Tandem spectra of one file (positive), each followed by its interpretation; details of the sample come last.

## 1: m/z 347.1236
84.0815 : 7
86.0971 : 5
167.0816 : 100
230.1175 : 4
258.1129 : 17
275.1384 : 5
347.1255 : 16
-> Ion C17H19N2O6+, likely [M+H]+ of C17H18N2O6; structure open. (p = 0.84). Elutes at 0.7 min.

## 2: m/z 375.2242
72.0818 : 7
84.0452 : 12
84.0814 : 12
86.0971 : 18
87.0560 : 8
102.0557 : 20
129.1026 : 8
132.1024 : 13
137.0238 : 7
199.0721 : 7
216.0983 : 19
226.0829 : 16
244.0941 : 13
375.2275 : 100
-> Low-mass fragments fit 132.1024 C6H14NO2+, 102.0557 C4H8NO2+, 86.0971 C5H12N+. Possible markers: 86.0971 (leucine or isoleucine immonium). Candidate ion formulas, none certain: C16H31N4O6+ (score 0.09, explains 62%). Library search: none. Elutes at 0.7 min.

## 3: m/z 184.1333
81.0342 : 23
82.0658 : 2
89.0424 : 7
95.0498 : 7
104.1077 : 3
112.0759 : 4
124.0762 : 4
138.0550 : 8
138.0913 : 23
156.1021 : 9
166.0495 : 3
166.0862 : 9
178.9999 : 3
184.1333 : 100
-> Neutral losses: C2H4 to 156.1021, C2H6O to 138.0913. Ion C10H18NO2+, likely [M+H]+ of C10H17NO2; structure open. (p = 0.80). Elutes at 0.7 min.

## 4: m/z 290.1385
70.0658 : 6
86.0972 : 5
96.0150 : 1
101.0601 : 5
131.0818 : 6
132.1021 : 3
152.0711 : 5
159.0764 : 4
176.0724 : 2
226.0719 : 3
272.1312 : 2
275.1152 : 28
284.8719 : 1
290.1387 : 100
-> Ion formula probably C16H20NO4+. (p = 0.78). Elutes at 0.7 min.

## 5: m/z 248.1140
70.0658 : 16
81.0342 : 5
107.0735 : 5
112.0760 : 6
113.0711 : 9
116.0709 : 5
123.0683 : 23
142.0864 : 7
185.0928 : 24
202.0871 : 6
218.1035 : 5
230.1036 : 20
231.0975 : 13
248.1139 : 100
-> Neutral losses: H2O to 230.1036, CH2O to 218.1035, C5H8O4 to 116.0709. Low-mass fragments fit 142.0864 C7H12NO2+, 113.0711 C5H9N2O+, 70.0658 C4H8N+. Possible markers: 70.0658 (proline immonium). No confident formula. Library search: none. Elutes at 0.7 min.

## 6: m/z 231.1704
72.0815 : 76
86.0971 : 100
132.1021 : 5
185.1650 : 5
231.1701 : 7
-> [M+H]+ of C11H22N2O3; a weak lead is ValylIsoleucine, CCC(C)C(NC(=O)C(N)C(C)C)C(=O)O or something close to it. Likely class: Carboxylic acids and derivatives. (p = 0.55). Elutes at 0.7 min.

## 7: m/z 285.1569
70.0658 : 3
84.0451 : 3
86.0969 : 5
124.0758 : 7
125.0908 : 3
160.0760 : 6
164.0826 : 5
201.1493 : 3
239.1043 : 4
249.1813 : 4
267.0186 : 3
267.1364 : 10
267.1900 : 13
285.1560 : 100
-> Neutral losses: HCl to 249.1813. Low-mass fragments fit 124.0758 C7H10NO+, 86.0969 C5H12N+, 84.0451 C4H6NO+. Possible markers: 86.0969 (leucine or isoleucine immonium), 84.0451 (glutamate or glutamine fragment). No confident formula. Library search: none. Elutes at 0.7 min.

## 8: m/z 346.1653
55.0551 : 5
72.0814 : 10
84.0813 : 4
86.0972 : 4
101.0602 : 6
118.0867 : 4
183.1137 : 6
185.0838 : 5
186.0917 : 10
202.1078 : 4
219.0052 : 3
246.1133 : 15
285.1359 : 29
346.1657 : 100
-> Low-mass fragments fit 101.0602 C5H9O2+, 84.0813 C5H10N+, 72.0814 C4H10N+. Candidate ion formulas, none certain: C19H24NO5+ (score 0.74, explains 65%). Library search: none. Elutes at 0.8 min.

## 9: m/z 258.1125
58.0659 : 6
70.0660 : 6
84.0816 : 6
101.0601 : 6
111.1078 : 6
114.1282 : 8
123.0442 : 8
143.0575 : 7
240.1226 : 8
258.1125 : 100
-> Ion formula probably C15H16NO3+. (p = 0.83). Elutes at 0.8 min.

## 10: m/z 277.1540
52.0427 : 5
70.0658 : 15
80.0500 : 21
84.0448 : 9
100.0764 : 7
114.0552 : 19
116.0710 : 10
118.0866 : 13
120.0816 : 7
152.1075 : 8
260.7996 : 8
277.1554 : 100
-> Ion formula probably C15H21N2O3+. (p = 0.65). Elutes at 0.8 min.
Ranked candidates: O=C(O)C1CCCN1C(=O)CCCC[n+]1ccccc1 as [M]+ (0.27) | O=C(O)C1CCCN1C(=O)CNCCc1ccccc1 as [M+H]+ (0.06) | something else (0.67)

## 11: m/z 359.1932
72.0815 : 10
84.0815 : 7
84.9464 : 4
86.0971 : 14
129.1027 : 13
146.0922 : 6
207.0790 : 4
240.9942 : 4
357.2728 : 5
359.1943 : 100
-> Ion formula probably C15H27N4O6+. This scan alone may not settle the call. (p = 0.68). Elutes at 0.8 min.

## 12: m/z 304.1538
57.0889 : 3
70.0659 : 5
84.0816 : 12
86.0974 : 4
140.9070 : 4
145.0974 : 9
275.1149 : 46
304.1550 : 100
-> Ion C17H22NO4+, likely [M+H]+ of C17H21NO4; structure open. This scan alone may not settle the call. (p = 0.76). Elutes at 0.9 min.
Ranked candidates for C17H21NO4 [M+H]+: Hydromorphinol, CN1CCC23c4c5ccc(O)c4OC2C(O)CCC3(O)C1C5 (0.29) | nor-6-Oxycodol, COc1ccc2c3c1OC1C(O)CCC4(O)C(C2)NCCC314 (0.12) | Oc1ccc2c3c1OC1C(O)CCC4(O)C(C2)NCCCC314 (0.06) | COc1ccc2c(c1O)C13CCNC(C2)C1(O)C=CC(O)C3 (0.04) | something else (0.49)

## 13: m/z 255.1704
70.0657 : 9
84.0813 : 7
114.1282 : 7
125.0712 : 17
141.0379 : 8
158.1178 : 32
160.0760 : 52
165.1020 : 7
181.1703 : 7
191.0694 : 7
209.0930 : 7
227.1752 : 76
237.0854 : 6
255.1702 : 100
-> Neutral losses: CO to 227.1752. Ion formula probably C13H23N2O3+. Likely class: Carboxylic acids and derivatives. (p = 0.76). Elutes at 0.9 min.

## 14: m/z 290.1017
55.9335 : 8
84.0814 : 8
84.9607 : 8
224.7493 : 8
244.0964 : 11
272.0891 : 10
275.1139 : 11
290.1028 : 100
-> Neutral losses: CH2O2 to 244.0964. Ion formula probably C15H16NO5+. This scan alone may not settle the call. Elutes at 1.0 min.

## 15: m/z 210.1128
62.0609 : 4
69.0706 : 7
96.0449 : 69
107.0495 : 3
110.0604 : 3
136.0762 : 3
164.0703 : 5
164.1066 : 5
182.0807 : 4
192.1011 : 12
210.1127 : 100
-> Ion formula probably C11H16NO3+. (p = 0.58). Elutes at 1.1 min.
Ranked candidates for C11H15NO3 [M+H]+: 6-(4-oxo-1-pyridinyl)hexanoic acid, O=C(O)CCCCCn1ccc(=O)cc1 (0.11) | 6-pyridin-3-yloxyhexanoic acid, O=C(O)CCCCCOc1cccnc1 (0.05) | something else (0.84)

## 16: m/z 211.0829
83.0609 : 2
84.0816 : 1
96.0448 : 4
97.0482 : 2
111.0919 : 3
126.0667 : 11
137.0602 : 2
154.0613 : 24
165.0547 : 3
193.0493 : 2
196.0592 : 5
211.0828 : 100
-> [M+H]+ of C8H10N4O3, probably 1,3,7-trimethyluric acid, Cn1c(=O)c2c(nc(O)n2C)n(C)c1=O. Likely class: Imidazopyrimidines. (p = 0.82). Elutes at 1.1 min.
Ranked candidates for C8H10N4O3 [M+H]+: 1,3,7-trimethyluric acid, Cn1c(=O)c2c(nc(O)n2C)n(C)c1=O (0.82) | 1,7,9-trimethyl-3H-purine-2,6,8-trione, Cn1c(=O)[nH]c2c(c1=O)n(C)c(=O)n2C (0.04) | something else (0.14)

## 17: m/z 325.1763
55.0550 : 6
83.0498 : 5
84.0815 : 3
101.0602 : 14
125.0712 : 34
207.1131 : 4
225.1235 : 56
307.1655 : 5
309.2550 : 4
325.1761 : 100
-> Ion formula probably C16H25N2O5+. This spectrum alone may not be enough to confirm it. (p = 0.53). Elutes at 1.1 min.

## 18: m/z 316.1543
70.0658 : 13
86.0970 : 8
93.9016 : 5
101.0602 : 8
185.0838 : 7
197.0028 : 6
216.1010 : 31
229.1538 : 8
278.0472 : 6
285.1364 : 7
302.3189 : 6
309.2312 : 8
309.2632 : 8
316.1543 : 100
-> Low-mass fragments fit 101.0602 C5H9O2+, 86.0970 C5H12N+, 70.0658 C4H8N+. Possible markers: 86.0970 (leucine or isoleucine immonium), 70.0658 (proline immonium). No confident formula. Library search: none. Elutes at 1.1 min.

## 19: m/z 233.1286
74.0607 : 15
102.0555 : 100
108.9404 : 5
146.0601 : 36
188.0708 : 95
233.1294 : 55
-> Neutral losses: C2H7N to 188.0708. [M+H]+ of C13H16N2O2; best candidate, uncertain: 2-(dimethylamino)-3-(1H-indol-3-yl)propanoic acid, CN(C)C(Cc1c[nH]c2ccccc12)C(=O)O. Likely class: Indoles and derivatives. (p = 0.53). Elutes at 1.2 min.
Ranked candidates for C13H16N2O2 [M+H]+: 2-(dimethylamino)-3-(1H-indol-3-yl)propanoic acid, CN(C)C(Cc1c[nH]c2ccccc12)C(=O)O (0.53) | something else (0.47)

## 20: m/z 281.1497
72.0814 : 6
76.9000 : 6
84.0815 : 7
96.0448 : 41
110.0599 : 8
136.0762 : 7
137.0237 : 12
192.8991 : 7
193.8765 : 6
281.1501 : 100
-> Ion formula probably C14H21N2O4+. This scan alone may not settle the call. (p = 0.74). Elutes at 1.2 min.

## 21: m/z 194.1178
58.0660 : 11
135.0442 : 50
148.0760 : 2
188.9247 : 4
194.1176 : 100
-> Neutral losses: C3H9N to 135.0442. [M]+ of C11H16NO2; best candidate, uncertain: (4-carboxyphenyl)methyl-trimethylazanium, C[N+](C)(C)Cc1ccc(C(=O)O)cc1. (p = 0.56). Elutes at 1.4 min.
Ranked candidates for C11H16NO2 [M]+: (4-carboxyphenyl)methyl-trimethylazanium, C[N+](C)(C)Cc1ccc(C(=O)O)cc1 (0.56) | (3-carboxyphenyl)methyl-trimethylazanium, C[N+](C)(C)Cc1cccc(C(=O)O)c1 (0.06) | something else (0.38)

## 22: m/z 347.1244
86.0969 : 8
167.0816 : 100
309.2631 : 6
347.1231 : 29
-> Low-mass fragments fit 167.0816 C8H11N2O2+, 86.0969 C5H12N+. Candidate ion formulas, none certain: C17H19N2O6+ (score 0.28, explains 64%). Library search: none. Elutes at 1.4 min.

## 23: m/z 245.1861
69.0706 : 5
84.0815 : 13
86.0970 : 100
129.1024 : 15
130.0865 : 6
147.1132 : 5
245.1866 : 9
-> [M+H]+ of C12H24N2O3; a weak lead is Leucylleucine, CC(C)CC(N)C(=O)NC(CC(C)C)C(=O)O or something close to it. Likely class: Carboxylic acids and derivatives. (p = 0.68). Elutes at 1.4 min.
Ranked candidates for C12H24N2O3 [M+H]+: Leucylleucine, CC(C)CC(N)C(=O)NC(CC(C)C)C(=O)O (0.12) | Isoleucylisoleucine, CCC(C)C(N)C(=O)NC(C(=O)O)C(C)CC (0.06) | H-Leu-Ile-OH, CCC(C)C(NC(=O)C(N)CC(C)C)C(=O)O (0.06) | H-Ile-Leu-OH, CCC(C)C(N)C(=O)NC(CC(C)C)C(=O)O (0.03) | something else (0.73)

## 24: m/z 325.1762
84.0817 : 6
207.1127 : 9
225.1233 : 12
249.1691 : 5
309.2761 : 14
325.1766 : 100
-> Ion formula probably C16H25N2O5+. This ion alone may not settle the call. (p = 0.67). Elutes at 1.5 min.

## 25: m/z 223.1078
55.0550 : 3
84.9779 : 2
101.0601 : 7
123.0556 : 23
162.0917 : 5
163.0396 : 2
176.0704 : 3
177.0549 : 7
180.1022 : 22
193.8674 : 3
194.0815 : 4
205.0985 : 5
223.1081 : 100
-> Neutral losses: H2O to 205.0985, HNCO to 180.1022. [M]+ of C11H15N2O3, probably 5-(3-carbamoylpyridin-1-ium-1-yl)pentanoic acid, NC(=O)c1ccc[n+](CCCCC(=O)O)c1. (p = 0.74). Elutes at 1.6 min.
Ranked candidates for C11H15N2O3 [M]+: 5-(3-carbamoylpyridin-1-ium-1-yl)pentanoic acid, NC(=O)c1ccc[n+](CCCCC(=O)O)c1 (0.74) | 5-(4-carbamoylpyridin-1-ium-1-yl)pentanoic acid, NC(=O)c1cc[n+](CCCCC(=O)O)cc1 (0.05) | something else (0.21)

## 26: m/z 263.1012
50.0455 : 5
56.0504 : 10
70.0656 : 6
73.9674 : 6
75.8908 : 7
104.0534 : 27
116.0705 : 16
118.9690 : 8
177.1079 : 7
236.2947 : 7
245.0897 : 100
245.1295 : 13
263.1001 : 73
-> Low-mass fragments fit 116.0705 C5H10NO2+, 70.0656 C4H8N+. No confident formula. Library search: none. Elutes at 1.6 min.

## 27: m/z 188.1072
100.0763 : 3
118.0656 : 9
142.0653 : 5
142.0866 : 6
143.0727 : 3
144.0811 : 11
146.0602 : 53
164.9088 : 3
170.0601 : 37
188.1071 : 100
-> Neutral losses: C3H6 to 146.0602, C2H6O to 142.0653. Ion formula probably C12H14NO+. (p = 0.81). Elutes at 1.8 min.

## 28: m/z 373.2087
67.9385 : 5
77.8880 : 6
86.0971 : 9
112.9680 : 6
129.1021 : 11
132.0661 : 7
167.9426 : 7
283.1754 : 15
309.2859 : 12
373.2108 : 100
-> Ion formula probably C16H29N4O6+. This scan alone may not settle the call. (p = 0.83). Elutes at 1.9 min.

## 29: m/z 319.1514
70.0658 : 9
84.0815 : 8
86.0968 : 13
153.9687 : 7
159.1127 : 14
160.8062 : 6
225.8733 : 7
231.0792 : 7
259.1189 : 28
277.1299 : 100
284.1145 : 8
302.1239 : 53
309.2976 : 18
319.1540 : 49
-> Ion formula probably C14H19N6O3+. (p = 0.77). Elutes at 1.9 min.

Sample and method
Species: Homo sapiens
Acquired on: Q Exactive
Run details: material: feces; extract: methanol-water (1:1); method: C18 reverse phase, ESI positive, Q Exactive; clinical group: rheumatoid arthritis; time: visit T2; treatment: anti-inflammatory diet
Title: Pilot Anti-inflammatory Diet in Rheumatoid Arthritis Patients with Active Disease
